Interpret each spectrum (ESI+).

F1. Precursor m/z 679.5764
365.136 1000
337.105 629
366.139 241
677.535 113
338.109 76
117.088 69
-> Tentative composition C38H79O9+. Observed at 6.8 min.

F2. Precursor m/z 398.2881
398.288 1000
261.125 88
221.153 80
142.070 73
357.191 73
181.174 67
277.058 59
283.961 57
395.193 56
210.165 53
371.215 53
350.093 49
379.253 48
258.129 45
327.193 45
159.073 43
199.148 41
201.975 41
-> Ion formula C20H41NNaO5+; adduct and structure open. Another ion of the same compound would help confirm this. Observed at 4.1 min.

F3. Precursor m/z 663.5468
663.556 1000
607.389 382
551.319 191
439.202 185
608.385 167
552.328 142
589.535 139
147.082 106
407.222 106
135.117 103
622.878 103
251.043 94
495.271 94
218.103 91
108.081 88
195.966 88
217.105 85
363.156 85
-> Low-mass fragments fit 135.117 C10H15+, 108.081 C7H10N+. Observed at 7.3 min.

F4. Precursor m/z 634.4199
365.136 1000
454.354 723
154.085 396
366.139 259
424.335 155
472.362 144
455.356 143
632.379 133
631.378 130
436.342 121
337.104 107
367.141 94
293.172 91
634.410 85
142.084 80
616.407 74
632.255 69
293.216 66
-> Mass differences fit C6H10O5 to 472.362, C6H12O6 to 454.354. Observed at 4.5 min.

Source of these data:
Organism: Homo sapiens
Mass spectrometer: maXis
Material: skin
Clinical group: healthy
Study: DrugMetabolism
